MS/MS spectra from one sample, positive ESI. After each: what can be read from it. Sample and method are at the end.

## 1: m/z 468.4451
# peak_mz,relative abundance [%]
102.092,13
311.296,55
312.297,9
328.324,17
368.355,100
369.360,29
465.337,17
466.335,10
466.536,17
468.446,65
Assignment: Low-mass fragments fit 102.092 C5H12NO+. Retention 8.7 min.

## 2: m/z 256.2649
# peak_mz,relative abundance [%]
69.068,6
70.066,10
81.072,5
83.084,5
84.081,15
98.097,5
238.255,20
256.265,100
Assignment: The ion is C16H34NO+. This scan alone may not settle the call. Retention 8.7 min.

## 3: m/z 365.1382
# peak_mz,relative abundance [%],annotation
95.086,29,C7H11+
109.101,29,C8H13+
121.101,21,C9H13+
131.086,29,C10H11+
133.103,48,
145.102,98,
147.117,46,C11H15+
159.116,87,C12H15+
173.132,34,
365.138,100,C22H21O5+ precursor
Assignment: Best ion formula, uncertain: C22H21O5+. Retention 8.7 min.

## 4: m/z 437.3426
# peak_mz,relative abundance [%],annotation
121.100,3,C9H13+
135.116,4,C10H15+
149.096,3,C10H13O+
173.133,3,C13H17+
189.165,3,
235.170,4,C15H23O2+
287.236,8,C20H31O+
419.332,3,C30H43O+
423.363,3,
437.343,100,C30H45O2+ precursor
Assignment: Ion C30H45O2+, likely [M+H]+ of C30H44O2; structure open. This scan alone may not settle the call. Retention 8.9 min.
Structure candidates for C30H44O2 [M+H]+, most likely first: CC1CCC2(C)CCC3(C)C(=CC(=O)C4C5(C)C=CC(=O)C(C)(C)C5CCC43C)C2C1C (in silico), p=0.10 | CC1(C)CCC2(C)CCC3(C)C(=CC(=O)C4C5(C)C=CC(=O)C(C)(C)C5CCC43C)C2C1 (in silico), p=0.09 | not listed, p=0.81

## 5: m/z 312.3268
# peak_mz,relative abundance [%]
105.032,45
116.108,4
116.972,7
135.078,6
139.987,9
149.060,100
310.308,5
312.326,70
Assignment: Best ion formula, uncertain: C20H42NO+. This scan alone may not settle the call. Retention 9.0 min.

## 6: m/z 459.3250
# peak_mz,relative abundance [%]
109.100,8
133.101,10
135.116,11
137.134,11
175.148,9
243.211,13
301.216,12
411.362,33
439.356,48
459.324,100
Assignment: Best ion formula, uncertain: C30H44NaO2+. Another ion of the same compound would help confirm this. Retention 9.0 min.

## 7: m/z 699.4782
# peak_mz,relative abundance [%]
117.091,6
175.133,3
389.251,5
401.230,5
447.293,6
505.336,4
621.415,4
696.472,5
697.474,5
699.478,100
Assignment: Best ion formula, uncertain: C38H69NO8P+. What was isolated is the M+1 isotope of that ion. Retention 9.0 min.

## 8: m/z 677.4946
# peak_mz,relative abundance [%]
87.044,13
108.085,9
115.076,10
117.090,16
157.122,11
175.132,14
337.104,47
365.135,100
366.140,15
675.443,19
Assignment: Low-mass fragments fit 115.076 C6H11O2+, 87.044 C4H7O2+. Retention 9.0 min.

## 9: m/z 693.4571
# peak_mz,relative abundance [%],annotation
117.092,5,C6H13O2+
175.131,3,
211.093,7,C9H16NaO4+
437.215,9,C21H34NaO8+
505.348,17,C28H50NaO6+
506.355,5,
690.466,4,
691.441,11,
691.467,12,
693.456,100,C37H66NaO10+ precursor
Assignment: Best ion formula, uncertain: C37H66NaO10+. Retention 9.1 min.

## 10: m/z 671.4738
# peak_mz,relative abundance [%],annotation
125.096,32,C8H13O+
171.101,28,C9H15O3+
189.111,39,C9H17O4+
227.128,100,C12H19O4+
228.132,18,
397.222,52,C21H33O7+
415.232,46,C21H35O8+
483.367,52,C28H51O6+
653.461,28,C37H65O9+
669.468,19,
Assignment: Best ion formula, uncertain: C37H67O10+. Retention 9.1 min.

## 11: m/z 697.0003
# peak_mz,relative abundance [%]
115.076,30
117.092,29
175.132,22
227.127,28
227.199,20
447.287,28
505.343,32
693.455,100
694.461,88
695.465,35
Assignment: Low-mass fragments fit 117.092 C6H13O2+, 115.076 C6H11O2+. Retention 9.1 min.

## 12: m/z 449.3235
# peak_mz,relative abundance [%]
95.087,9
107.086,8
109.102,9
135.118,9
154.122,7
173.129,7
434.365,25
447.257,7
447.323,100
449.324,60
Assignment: Low-mass fragments fit 109.102 C8H13+, 107.086 C8H11+. Retention 9.1 min.

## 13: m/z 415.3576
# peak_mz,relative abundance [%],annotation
95.085,9,C7H11+
97.102,7,C7H13+
109.101,8,C8H13+
137.132,6,C10H17+
149.131,7,
159.117,10,C12H15+
175.112,13,C12H15O+
379.342,8,
397.348,22,C28H45O+
415.357,100,C28H47O2+ precursor
Assignment: Ion C28H47O2+, likely [M+H]+ of C28H46O2; structure open. Retention 9.2 min.
Structure candidates for C28H46O2 [M+H]+, most likely first: CC(C)C(C)CCC(C)C1CCC2C3C(C=O)=C4CC(O)CCC4(C)C3CCC12C, p=0.17 | 7-Ketocampesterol, CC(C)C(C)CCC(C)C1CCC2C3C(=O)C=C4CC(O)CCC4(C)C3CCC12C, p=0.12 | CCC(CCCC1CCC2C3C(=O)C=C4CC(O)CCC4(C)C3CCC12C)C(C)C, p=0.03 | not listed, p=0.68

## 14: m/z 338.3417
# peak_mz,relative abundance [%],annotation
83.086,100,C6H11+
95.085,65,C7H11+
97.101,88,C7H13+
100.076,60,C5H10NO+
107.085,55,C8H11+
114.091,57,C6H12NO+
121.100,69,C9H13+
135.116,78,C10H15+
149.133,56,C11H17+
338.341,78,C22H44NO+ precursor
Assignment: Ion C22H44NO+, likely [M+H]+ of C22H43NO; structure open. Likely class: Fatty Acyls. Retention 9.2 min.

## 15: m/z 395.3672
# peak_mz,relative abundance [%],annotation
81.070,25,C6H9+
95.085,28,C7H11+
105.070,26,C8H9+
109.101,25,C8H13+
131.085,30,C10H11+
133.101,48,C10H13+
145.101,100,C11H13+
147.116,52,C11H15+
159.117,90,C12H15+
395.367,70,C29H47+ precursor
Assignment: Best ion formula, uncertain: C29H47+. Retention 9.3 min.
Structure candidates, most likely first: Ikshusterol, CCC(CCC(C)C1CCC2C3C(O)C=C4CC(O)CCC4(C)C3CCC12C)C(C)C as [M+H-2H2O]+, p=0.19 | Stigmast-4-ene-3,6-diol, CCC(CCC(C)C1CCC2C3CC(O)C4=CC(O)CCC4(C)C3CCC12C)C(C)C as [M+H-2H2O]+, p=0.04 | CCC(CCC(C)C1CCC2C3C=CC4=CC=CCC4(C)C3CCC12C)C(C)C as [M+H]+, p=0.04 | not listed, p=0.73

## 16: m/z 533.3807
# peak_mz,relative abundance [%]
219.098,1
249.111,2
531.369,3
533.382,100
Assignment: Best ion formula, uncertain: C30H54NaO6+. Another ion of the same compound would help confirm this. Retention 9.4 min.

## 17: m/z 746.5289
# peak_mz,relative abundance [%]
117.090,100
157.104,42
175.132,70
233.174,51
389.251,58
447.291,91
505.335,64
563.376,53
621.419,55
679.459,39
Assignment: No confident match or formula. Retention 9.4 min.

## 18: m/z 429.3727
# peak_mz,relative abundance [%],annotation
81.070,6,C6H9+
95.085,9,C7H11+
109.101,8,C8H13+
157.101,6,C12H13+
159.116,9,C12H15+
175.111,14,C12H15O+
393.351,9,C29H45+
411.363,23,C29H47O+
412.365,6,
429.373,100,C29H49O2+ precursor
Assignment: Tentatively CCC(CCC(C)C1CCC2C3C(=O)C=C4CC(O)CCC4(C)C3CCC12C)C(C)C or a related isomer (C29H48O2, [M+H]+). Likely class: Steroids and steroid derivatives. Retention 9.4 min.
Structure candidates for C29H48O2 [M+H]+, most likely first: CCC(CCC(C)C1CCC2C3C(=O)C=C4CC(O)CCC4(C)C3CCC12C)C(C)C, p=0.24 | 6alpha-hydroxystigmast-4-en-3-one, CCC(CCC(C)C1CCC2C3CC(O)C4=CC(=O)CCC4(C)C3CCC12C)C(C)C, p=0.10 | CCC(CCC(C)C1CCC2C3C(C=O)=C4CC(O)CCC4(C)C3CCC12C)C(C)C, p=0.05 | not listed, p=0.61

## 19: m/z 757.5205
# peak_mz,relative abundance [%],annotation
117.091,4,C6H13O2+
175.132,4,C9H19O3+
389.250,5,
447.294,6,C20H45N2NaO5P+
505.334,5,C23H51N2NaO6P+
563.377,4,
621.418,4,C35H60NO6P+•
679.466,3,
737.505,3,
757.521,100,C42H75N2NaO6P+ precursor
Assignment: Best ion formula, uncertain: C42H75N2NaO6P+. Another ion of the same compound would help confirm this. Retention 9.4 min.

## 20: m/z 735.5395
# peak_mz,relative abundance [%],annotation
108.086,12,
117.091,20,C6H13O2+
264.268,17,C18H34N+
282.279,56,C18H36NO+
300.289,20,C18H38NO2+
536.505,20,C34H66NO3+
554.515,100,
555.518,36,
572.527,41,
573.529,19,
Assignment: Best ion formula, uncertain: C42H76N2O6P+. This scan alone may not settle the call. Retention 9.4 min.

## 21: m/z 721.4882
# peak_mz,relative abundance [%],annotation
211.093,3,C9H16NaO4+
227.129,3,C12H19O4+
437.213,7,C21H34NaO8+
438.221,3,C21H35NaO8+•
533.383,10,
534.386,4,
577.517,3,
718.494,5,
719.503,17,
721.490,100,C39H70NaO10+ precursor
Assignment: Ion C39H70NaO10+, likely [M+Na]+ of C39H70O10; structure open. Another ion of the same compound would help confirm this. Retention 9.5 min.

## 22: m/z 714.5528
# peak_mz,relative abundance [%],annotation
227.129,7,C12H19O4+
250.253,12,C17H32N+
262.253,100,C18H32N+
263.255,20,
280.262,14,C18H34NO+
516.478,20,C34H62NO2+
517.479,8,
518.488,7,
534.486,13,C34H64NO3+
711.517,10,
Assignment: A weak lead: HexCer 34:2;O3, C40H75NO9, [M+H]+. Retention 9.5 min.

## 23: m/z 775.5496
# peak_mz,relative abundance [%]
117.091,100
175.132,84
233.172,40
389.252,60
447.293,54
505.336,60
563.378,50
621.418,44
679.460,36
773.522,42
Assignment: Unassigned. Retention 9.6 min.

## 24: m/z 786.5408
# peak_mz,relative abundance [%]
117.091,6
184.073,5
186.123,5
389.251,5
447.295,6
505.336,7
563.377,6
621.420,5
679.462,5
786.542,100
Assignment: Best ion formula, uncertain: C44H78NNaO7P+. Another ion of the same compound would help confirm this. Retention 9.6 min.

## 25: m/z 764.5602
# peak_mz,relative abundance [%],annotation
87.044,32,C4H7O2+
99.080,32,C6H11O+
108.086,84,
115.075,50,C6H11O2+
117.091,100,C6H13O2+
137.106,44,
157.123,50,C9H17O2+
175.132,94,C9H19O3+
233.174,41,C12H25O4+
761.525,35,
Assignment: Probably PC O-36:6, C44H78NO7P, as [M+H]+. This scan alone may not settle the call. Retention 9.6 min.

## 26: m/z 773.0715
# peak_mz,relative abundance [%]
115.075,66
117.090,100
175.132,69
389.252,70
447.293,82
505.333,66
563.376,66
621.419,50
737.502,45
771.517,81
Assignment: No annotation. Retention 9.7 min.

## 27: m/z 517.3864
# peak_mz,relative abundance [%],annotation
233.114,100,C12H18NaO3+
234.117,15,
235.130,14,C12H20NaO3+
251.126,5,
517.386,35,C30H54NaO5+ precursor
Assignment: Ion C30H54NaO5+, likely [M+Na]+ of C30H54O5; structure open. Retention 9.7 min.

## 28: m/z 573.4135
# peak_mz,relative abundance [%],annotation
315.155,9,C17H24NaO4+
317.172,100,C17H26NaO4+
318.175,19,
319.187,18,C17H28NaO4+
397.343,5,C26H46NaO+
571.393,8,
573.412,51,C33H58NaO6+ precursor
Assignment: Ion C33H58NaO6+, likely [M+Na]+ of C33H58O6; structure open. Retention 9.7 min.

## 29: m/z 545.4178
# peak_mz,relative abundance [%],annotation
261.146,100,C14H22NaO3+
262.150,14,
545.418,49,C32H58NaO5+ precursor
Assignment: Best ion formula, uncertain: C32H58NaO5+. Retention 9.9 min.

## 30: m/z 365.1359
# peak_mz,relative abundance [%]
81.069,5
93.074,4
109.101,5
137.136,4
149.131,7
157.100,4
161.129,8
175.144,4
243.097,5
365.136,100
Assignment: Best ion formula, uncertain: C20H22NaO5+. This scan alone may not settle the call. Retention 9.9 min.

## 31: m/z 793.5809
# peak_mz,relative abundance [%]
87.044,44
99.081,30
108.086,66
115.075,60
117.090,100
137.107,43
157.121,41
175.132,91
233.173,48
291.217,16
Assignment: Low-mass fragments fit 137.107 C8H13N2+, 99.081 C6H11O+, 87.044 C4H7O2+. Retention 9.9 min.

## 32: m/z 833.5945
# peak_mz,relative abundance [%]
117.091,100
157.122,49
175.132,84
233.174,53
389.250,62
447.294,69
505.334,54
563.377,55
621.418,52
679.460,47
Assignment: No confident match or formula. Retention 10.1 min.

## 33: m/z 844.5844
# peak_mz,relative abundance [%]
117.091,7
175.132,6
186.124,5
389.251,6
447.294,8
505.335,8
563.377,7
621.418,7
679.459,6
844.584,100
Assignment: Unknown. Retention 10.1 min.

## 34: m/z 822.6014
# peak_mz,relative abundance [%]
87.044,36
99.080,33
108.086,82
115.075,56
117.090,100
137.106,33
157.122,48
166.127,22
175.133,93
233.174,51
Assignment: Low-mass fragments fit 87.044 C4H7O2+. Retention 10.1 min.

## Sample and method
Species: Homo sapiens
MS platform: maXis
Preparation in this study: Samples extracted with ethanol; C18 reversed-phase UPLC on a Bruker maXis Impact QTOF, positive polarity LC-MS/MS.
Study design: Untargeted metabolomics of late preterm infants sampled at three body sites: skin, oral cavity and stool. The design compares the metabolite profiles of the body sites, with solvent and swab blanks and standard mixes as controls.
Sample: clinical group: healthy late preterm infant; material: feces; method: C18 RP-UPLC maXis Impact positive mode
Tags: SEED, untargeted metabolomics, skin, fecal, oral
